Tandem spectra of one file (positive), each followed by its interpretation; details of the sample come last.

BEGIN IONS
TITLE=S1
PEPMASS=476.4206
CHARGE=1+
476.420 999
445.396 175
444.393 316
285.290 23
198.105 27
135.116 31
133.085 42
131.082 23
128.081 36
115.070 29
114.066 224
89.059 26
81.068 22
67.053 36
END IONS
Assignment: Ion formula probably C29H54N3O2+. A better scan would help confirm this. Estimated probability 0.82. Retention 393 s.
Peak formulas, by exact mass: 67.053 C5H7+; 114.066 C4H8N3O+; 128.081 C5H10N3O+; 135.116 C10H15+; 285.290 C17H37N2O+ (C12H17NO lost); 444.393 C28H50N3O+ (CH4O lost); 476.420 C29H54N3O2+ (precursor)

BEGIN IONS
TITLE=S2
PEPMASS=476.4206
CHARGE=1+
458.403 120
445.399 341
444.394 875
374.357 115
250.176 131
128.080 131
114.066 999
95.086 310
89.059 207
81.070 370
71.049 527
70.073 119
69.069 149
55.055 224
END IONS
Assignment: Ion formula probably C29H54N3O2+. Estimated probability 0.63. Retention 393 s.
Peak formulas, by exact mass: 55.055 C4H7+; 69.069 C5H9+; 71.049 C4H7O+; 81.070 C6H9+; 114.066 C4H8N3O+; 444.394 C28H50N3O+ (CH4O lost)

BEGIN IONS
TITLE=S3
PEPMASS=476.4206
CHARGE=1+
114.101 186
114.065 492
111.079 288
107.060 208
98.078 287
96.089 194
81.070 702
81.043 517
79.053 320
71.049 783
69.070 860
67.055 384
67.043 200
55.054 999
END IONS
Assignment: Ion formula probably C29H54N3O2+. A better scan would help confirm this. Estimated probability 0.82. Retention 393 s.
Peak formulas, by exact mass: 55.054 C4H7+; 69.070 C5H9+; 71.049 C4H7O+; 79.053 C6H7+; 81.070 C6H9+; 107.060 C6H7N2+; 114.065 C4H8N3O+

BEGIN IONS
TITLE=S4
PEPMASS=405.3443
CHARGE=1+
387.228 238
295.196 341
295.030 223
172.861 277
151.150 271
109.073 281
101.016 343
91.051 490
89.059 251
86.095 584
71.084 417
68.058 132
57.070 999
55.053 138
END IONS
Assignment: Ion formula probably C23H46N2NaO2+. This ion alone may not settle the call. Some main peaks are unassigned, so the spectrum may be mixed. Retention 393 s.

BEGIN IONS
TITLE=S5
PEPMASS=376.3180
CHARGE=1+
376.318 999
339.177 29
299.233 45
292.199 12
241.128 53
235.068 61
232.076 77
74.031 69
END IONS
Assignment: Ion formula probably C22H43NNaO2+. This ion alone may not settle the call. Retention 394 s.

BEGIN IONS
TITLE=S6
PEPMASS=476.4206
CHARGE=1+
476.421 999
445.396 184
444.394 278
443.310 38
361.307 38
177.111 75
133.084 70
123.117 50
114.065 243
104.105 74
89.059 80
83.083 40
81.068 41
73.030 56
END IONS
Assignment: Ion formula probably C29H54N3O2+. A better scan would help confirm this. Estimated probability 0.82. Retention 394 s.
Peak formulas, by exact mass: 114.065 C4H8N3O+; 123.117 C9H15+; 444.394 C28H50N3O+ (CH4O lost); 476.421 C29H54N3O2+ (precursor)

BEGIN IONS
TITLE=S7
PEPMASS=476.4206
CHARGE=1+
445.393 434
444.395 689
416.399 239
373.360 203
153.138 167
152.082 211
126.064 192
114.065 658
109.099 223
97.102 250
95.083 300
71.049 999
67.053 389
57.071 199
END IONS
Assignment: Ion formula probably C29H54N3O2+. A better scan would help confirm this. Estimated probability 0.82. Retention 394 s.
Peak formulas, by exact mass: 67.053 C5H7+; 71.049 C4H7O+; 114.065 C4H8N3O+; 152.082 C9H12O2+•; 153.138 C9H17N2+; 416.399 C27H50N3+ (C2H4O2 lost); 444.395 C28H50N3O+ (CH4O lost)

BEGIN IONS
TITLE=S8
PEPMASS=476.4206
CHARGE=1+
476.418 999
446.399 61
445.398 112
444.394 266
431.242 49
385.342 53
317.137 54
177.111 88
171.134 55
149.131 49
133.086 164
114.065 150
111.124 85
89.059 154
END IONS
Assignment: Ion formula probably C29H54N3O2+. A better scan would help confirm this. Retention 395 s.

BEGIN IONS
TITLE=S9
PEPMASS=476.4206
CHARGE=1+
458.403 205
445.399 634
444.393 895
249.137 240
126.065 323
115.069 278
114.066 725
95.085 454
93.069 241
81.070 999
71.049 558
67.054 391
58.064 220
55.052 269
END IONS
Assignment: Ion formula probably C29H54N3O2+. A better scan would help confirm this. Estimated probability 0.82. Retention 395 s.
Peak formulas, by exact mass: 58.064 C3H8N+; 67.054 C5H7+; 71.049 C4H7O+; 81.070 C6H9+; 93.069 C7H9+; 95.085 C7H11+; 114.066 C4H8N3O+; 126.065 C5H8N3O+; 444.393 C28H50N3O+ (CH4O lost); 445.399 C28H51N3O+•

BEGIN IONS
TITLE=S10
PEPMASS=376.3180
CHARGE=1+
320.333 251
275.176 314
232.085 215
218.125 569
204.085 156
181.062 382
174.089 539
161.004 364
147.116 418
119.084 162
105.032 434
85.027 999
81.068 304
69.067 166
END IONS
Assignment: Ion formula probably C22H43NNaO2+. This ion alone may not settle the call. Retention 396 s.

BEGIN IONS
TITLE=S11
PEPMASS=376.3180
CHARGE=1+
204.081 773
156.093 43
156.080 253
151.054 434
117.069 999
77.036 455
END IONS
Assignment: The ion is C22H43NNaO2+. This ion alone may not settle the call. Retention 396 s.

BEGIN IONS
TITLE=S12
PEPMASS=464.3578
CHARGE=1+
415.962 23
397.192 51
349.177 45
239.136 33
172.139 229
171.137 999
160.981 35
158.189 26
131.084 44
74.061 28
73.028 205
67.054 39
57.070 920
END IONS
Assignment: Likely Tetraethylene glycol di(2-ethylhexanoate), CCCCC(CC)C(=O)OCCOCCOCCOCCOC(=O)C(CC)CCCC (C24H46O7, [M+NH4]+). Class: Fatty Acyls. Estimated probability 0.89. Retention 396 s.
Candidates for C24H46O7 [M+NH4]+, with the chance of each: 89% Tetraethylene glycol di(2-ethylhexanoate), CCCCC(CC)C(=O)OCCOCCOCCOCCOC(=O)C(CC)CCCC; 11% not listed
Peak formulas, by exact mass: 57.070 C4H9+ from *CCCC; 73.028 C3H5O2+; 131.084 C10H11+; 171.137 C10H19O2+ from *CCOC(=O)C(CC)CCCC

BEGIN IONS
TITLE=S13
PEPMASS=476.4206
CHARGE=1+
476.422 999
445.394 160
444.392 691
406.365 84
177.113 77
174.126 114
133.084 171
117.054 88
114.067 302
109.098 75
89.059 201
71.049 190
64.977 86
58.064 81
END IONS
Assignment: Ion formula probably C29H54N3O2+. A better scan would help confirm this. Estimated probability 0.82. Retention 397 s.
Peak formulas, by exact mass: 58.064 C3H8N+; 71.049 C4H7O+; 174.126 C12H16N+; 406.365 C26H48NO2+ (C3H6N2 lost); 444.392 C28H50N3O+ (CH4O lost); 476.422 C29H54N3O2+ (precursor)

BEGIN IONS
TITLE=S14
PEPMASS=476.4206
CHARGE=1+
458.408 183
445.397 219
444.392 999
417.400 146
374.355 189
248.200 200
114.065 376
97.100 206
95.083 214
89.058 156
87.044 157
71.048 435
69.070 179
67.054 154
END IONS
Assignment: Ion formula probably C29H54N3O2+. A better scan would help confirm this. Estimated probability 0.82. Retention 397 s.
Peak formulas, by exact mass: 67.054 C5H7+; 69.070 C5H9+; 71.048 C4H7O+; 87.044 C4H7O2+; 114.065 C4H8N3O+; 248.200 C16H26NO+; 444.392 C28H50N3O+ (CH4O lost); 458.408 C29H52N3O+ (H2O lost)

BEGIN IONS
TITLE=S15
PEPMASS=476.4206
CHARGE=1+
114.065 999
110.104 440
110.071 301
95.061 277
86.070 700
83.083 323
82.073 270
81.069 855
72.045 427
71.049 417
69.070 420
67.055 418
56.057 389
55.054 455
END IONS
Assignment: Ion formula probably C29H54N3O2+. A better scan would help confirm this. Estimated probability 0.82. Retention 397 s.
Peak formulas, by exact mass: 55.054 C4H7+; 69.070 C5H9+; 71.049 C4H7O+; 72.045 C3H6NO+; 81.069 C6H9+; 86.070 C3H8N3+; 110.071 C5H8N3+; 114.065 C4H8N3O+

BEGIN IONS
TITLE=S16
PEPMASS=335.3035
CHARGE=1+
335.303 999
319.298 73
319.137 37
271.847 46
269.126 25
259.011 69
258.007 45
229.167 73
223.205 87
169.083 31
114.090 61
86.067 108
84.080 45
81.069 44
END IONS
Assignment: The ion is C19H40N2NaO+. This ion alone may not settle the call. Retention 398 s.

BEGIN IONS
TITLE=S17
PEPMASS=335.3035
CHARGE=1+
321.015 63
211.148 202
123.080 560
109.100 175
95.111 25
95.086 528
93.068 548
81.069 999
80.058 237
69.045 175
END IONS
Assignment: Likely formula C19H40N2O ([M+Na]+, ion C19H40N2NaO+). Class: Organic carbonic acids and derivatives. This ion alone may not settle the call. Estimated probability 0.86. Retention 398 s.
Peak formulas, by exact mass: 69.045 C3H5N2+; 81.069 C6H9+; 95.086 C7H11+; 109.100 C8H13+; 123.080 C8H11O+

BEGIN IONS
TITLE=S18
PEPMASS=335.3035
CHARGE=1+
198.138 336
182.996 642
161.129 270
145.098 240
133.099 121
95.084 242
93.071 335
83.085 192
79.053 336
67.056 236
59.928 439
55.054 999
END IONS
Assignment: Ion formula probably C19H40N2NaO+. This ion alone may not settle the call. Retention 399 s.

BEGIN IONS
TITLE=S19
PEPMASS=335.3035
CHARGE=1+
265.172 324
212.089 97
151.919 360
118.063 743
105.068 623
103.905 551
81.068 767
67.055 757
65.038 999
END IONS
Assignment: The ion is C19H40N2NaO+. This ion alone may not settle the call. Retention 399 s.

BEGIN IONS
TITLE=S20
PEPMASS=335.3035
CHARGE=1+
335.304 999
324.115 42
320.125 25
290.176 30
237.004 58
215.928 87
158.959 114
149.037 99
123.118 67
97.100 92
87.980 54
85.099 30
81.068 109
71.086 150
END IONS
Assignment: The ion is C19H40N2NaO+. This ion alone may not settle the call. Retention 400 s.

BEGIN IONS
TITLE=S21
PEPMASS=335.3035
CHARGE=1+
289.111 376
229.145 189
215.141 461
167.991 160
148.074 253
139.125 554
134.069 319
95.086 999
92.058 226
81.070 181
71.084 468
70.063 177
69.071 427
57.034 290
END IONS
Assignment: The ion is C19H40N2NaO+. This ion alone may not settle the call. Retention 400 s.

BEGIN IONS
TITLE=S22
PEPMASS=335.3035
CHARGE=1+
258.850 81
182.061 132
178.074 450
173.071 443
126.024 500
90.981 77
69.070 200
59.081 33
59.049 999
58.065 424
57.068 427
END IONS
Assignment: The ion is C19H40N2NaO+. This ion alone may not settle the call. Retention 401 s.

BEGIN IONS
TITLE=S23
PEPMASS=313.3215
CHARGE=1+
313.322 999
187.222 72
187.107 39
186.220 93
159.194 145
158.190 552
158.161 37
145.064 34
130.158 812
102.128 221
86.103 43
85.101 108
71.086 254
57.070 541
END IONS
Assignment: Formula candidates: C19H41N2O+ (65% of fragment height). The first would be C19H40N2O as [M+H]+. Under C19H41N2O+: fragment formulas: 186.220 C12H28N+, 158.190 C10H24N+, 130.158 C8H20N+, 102.128 C6H16N+, 85.101 C6H13+, 71.086 C5H11+, 57.070 C4H9+. Retention 403 s.

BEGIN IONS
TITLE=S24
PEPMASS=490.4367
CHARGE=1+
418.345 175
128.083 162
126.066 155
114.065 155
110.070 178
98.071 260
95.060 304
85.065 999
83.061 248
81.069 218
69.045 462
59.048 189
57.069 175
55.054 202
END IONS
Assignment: Formula candidates: C30H56N3O2+ (68% of fragment height). Low-mass fragments fit 114.065 C4H8N3O+, 98.071 C4H8N3+, 95.060 C5H7N2+, 85.065 C5H9O+, 83.061 C4H7N2+, 81.069 C6H9+, 69.045 C3H5N2+, 59.048 C3H7O+, 57.069 C4H9+, 55.054 C4H7+. Retention 404 s.

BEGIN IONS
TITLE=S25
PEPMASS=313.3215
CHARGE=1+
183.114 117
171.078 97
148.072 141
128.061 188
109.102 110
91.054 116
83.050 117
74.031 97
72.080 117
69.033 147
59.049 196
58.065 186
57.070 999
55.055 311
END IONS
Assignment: Likely formula C19H40N2O ([M+H]+, ion C19H41N2O+). A better scan would help confirm this. Estimated probability 0.82. Retention 404 s.
Candidates for C19H40N2O [M+H]+, with the chance of each: 24% octadecylurea, CCCCCCCCCCCCCCCCCCNC(N)=O; 76% not listed
Peak formulas, by exact mass: 55.055 C4H7+; 57.070 C4H9+; 58.065 C3H8N+; 59.049 C3H7O+; 69.033 C4H5O+; 72.080 C4H10N+; 91.054 C7H7+

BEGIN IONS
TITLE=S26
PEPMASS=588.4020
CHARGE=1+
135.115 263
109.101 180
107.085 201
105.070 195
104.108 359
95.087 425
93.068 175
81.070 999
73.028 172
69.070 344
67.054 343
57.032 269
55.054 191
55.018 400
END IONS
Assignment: Tentatively the lipid LPC 21:0 (C29H60NO7P, [M+Na]+). A better scan would help confirm this. Estimated probability 0.55. Retention 405 s.
Peak formulas, by exact mass: 55.018 C3H3O+; 55.054 C4H7+; 67.054 C5H7+; 69.070 C5H9+; 73.028 C3H5O2+; 81.070 C6H9+; 105.070 C8H9+; 107.085 C8H11+; 109.101 C8H13+

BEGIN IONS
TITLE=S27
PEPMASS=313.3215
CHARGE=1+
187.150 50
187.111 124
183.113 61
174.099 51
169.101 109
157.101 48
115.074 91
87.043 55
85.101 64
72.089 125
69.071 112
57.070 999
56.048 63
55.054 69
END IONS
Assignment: Likely formula C19H40N2O ([M+H]+, ion C19H41N2O+). Estimated probability 0.89. Retention 405 s.
Candidates for C19H40N2O [M+H]+, with the chance of each: 29% octadecylurea, CCCCCCCCCCCCCCCCCCNC(N)=O; 71% not listed
Peak formulas, by exact mass: 55.054 C4H7+; 57.070 C4H9+; 85.101 C6H13+

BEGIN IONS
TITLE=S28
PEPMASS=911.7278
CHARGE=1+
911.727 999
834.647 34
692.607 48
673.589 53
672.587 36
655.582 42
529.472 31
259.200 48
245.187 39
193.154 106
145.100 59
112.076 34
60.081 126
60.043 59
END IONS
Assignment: Low-mass fragments fit 145.100 C11H13+, 60.081 C3H10N+, 60.043 C2H6NO+. Retention 406 s.

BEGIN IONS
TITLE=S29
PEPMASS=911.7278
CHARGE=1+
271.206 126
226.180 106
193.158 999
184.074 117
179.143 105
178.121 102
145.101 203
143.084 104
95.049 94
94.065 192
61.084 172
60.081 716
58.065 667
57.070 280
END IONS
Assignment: Low-mass fragments fit 95.049 C6H7O+, 94.065 C6H8N+, 60.081 C3H10N+, 58.065 C3H8N+, 57.070 C4H9+. Retention 406 s.

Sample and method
Organism: Tunicata
Instrument: 6545 Q-TOF LC/MS
Preparation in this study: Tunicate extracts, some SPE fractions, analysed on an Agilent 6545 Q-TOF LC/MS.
Material: tunicate
Method: Agilent 6545 Q-TOF LC/MS
Data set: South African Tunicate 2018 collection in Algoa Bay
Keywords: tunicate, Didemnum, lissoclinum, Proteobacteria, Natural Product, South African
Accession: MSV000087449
